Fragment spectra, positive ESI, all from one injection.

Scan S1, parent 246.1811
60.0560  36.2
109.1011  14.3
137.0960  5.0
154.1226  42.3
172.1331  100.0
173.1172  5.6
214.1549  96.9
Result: C11H24N3O3+; most likely C11H23N3O3 as [M+H]+. No structure assigned. (p = 0.86). Observed at 2.8 min.
Peak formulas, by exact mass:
- 214.1549 = C10H20N3O2+ loss of CH4O
- 173.1172 = C9H17O3+ loss of C2H7N3
- 172.1331 = C9H18NO2+ loss of C2H6N2O
- 154.1226 = C9H16NO+ loss of C2H8N2O2
- 137.0960 = C9H13O+ loss of C2H11N3O2
- 109.1011 = C8H13+ loss of C3H11N3O3

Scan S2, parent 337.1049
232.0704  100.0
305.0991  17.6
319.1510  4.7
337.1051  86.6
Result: Best ion formula, uncertain: C18H18NaO5+. Another ion of the same compound would help confirm this. (p = 0.65). Observed at 2.8 min.
Peak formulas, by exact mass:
- 337.1051 = C18H18NaO5+ (precursor)
- 232.0704 = C11H13NaO4+•

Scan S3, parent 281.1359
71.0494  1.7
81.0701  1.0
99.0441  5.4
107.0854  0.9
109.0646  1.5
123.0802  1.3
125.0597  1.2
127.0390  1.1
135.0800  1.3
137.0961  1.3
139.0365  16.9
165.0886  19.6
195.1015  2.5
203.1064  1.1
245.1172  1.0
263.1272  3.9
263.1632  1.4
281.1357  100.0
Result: C13H22NaO5+; most likely C13H22O5 as [M+Na]+. No structure assigned. (p = 0.80). Observed at 2.8 min.
Peak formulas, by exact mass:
- 281.1357 = C13H22NaO5+ (precursor)
- 203.1064 = C13H15O2+ loss of H7NaO3
- 195.1015 = C11H15O3+ loss of C2H7NaO2
- 165.0886 = C8H14NaO2+ loss of C5H8O3
- 139.0365 = C5H8NaO3+ loss of C8H14O2
- 137.0961 = C9H13O+ loss of C4H9NaO4
- 135.0800 = C9H11O+ loss of C4H11NaO4
- 127.0390 = C6H7O3+ loss of C7H15NaO2
- 125.0597 = C7H9O2+ loss of C6H13NaO3
- 123.0802 = C8H11O+ loss of C5H11NaO4
- 109.0646 = C7H9O+ loss of C6H13NaO4
- 107.0854 = C8H11+ loss of C5H11NaO5
- 99.0441 = C5H7O2+ loss of C8H15NaO3
- 81.0701 = C6H9+
- 71.0494 = C4H7O+

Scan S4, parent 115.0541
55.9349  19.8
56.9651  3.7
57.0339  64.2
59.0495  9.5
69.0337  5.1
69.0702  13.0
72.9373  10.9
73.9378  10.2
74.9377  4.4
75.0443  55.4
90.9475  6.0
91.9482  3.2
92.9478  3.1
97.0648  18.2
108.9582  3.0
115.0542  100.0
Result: Likely inorganic or metal-containing ion. This scan alone may not settle the call. (p = 0.78). Observed at 2.8 min.

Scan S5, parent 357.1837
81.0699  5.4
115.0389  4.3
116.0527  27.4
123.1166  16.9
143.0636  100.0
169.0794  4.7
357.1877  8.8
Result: Best ion formula, uncertain: C17H29N2O4S+. Another ion of the same compound would help confirm this. (p = 0.69). Observed at 2.8 min.
Peak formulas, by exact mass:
- 357.1877 = C17H29N2O4S+ (precursor)
- 169.0794 = C8H13N2S+ loss of C9H16O4
- 143.0636 = C6H11N2S+
- 123.1166 = C9H15+
- 116.0527 = C5H10NS+
- 115.0389 = C5H7O3+
- 81.0699 = C6H9+

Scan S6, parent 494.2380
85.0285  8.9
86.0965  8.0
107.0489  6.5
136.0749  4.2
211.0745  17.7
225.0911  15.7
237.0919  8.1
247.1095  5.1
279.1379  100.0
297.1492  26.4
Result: C25H36NO9+; most likely C25H32O9 as [M+NH4]+. No structure assigned. Much of the strong signal is not assigned to this ion. Observed at 2.9 min.

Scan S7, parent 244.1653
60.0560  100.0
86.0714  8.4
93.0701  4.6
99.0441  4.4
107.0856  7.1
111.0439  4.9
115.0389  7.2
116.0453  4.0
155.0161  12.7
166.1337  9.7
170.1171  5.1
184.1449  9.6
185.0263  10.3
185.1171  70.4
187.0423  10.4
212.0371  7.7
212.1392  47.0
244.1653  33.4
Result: C11H22N3O3+; most likely C11H21N3O3 as [M+H]+. No structure assigned. (p = 0.78). Observed at 2.9 min.
Peak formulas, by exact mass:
- 244.1653 = C11H22N3O3+ (precursor)
- 212.1392 = C10H18N3O2+ loss of CH4O
- 185.1171 = C10H17O3+ loss of CH5N3
- 184.1449 = C9H18N3O+ loss of C2H4O2
- 170.1171 = C9H16NO2+ loss of C2H6N2O
- 166.1337 = C9H16N3+ loss of C2H6O3
- 116.0453 = C3H6N3O2+ loss of C8H16O
- 115.0389 = C5H7O3+ loss of C6H15N3
- 111.0439 = C6H7O2+ loss of C5H15N3O
- 107.0856 = C8H11+ loss of C3H11N3O3
- 99.0441 = C5H7O2+ loss of C6H15N3O
- 93.0701 = C7H9+ loss of C4H13N3O3
- 86.0714 = C3H8N3+ loss of C8H14O3

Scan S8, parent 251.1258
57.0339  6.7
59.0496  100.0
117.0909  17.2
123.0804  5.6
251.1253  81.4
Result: Fragments with one fitting formula: 123.0804 C8H11O+, 117.0909 C6H13O2+, 59.0496 C3H7O+, 57.0339 C3H5O+. Formula candidates: C12H20NaO4+ (90% of fragment height). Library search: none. Observed at 2.9 min.

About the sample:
Source given for the study: environmental samples
Instrument: Q Exactive
Study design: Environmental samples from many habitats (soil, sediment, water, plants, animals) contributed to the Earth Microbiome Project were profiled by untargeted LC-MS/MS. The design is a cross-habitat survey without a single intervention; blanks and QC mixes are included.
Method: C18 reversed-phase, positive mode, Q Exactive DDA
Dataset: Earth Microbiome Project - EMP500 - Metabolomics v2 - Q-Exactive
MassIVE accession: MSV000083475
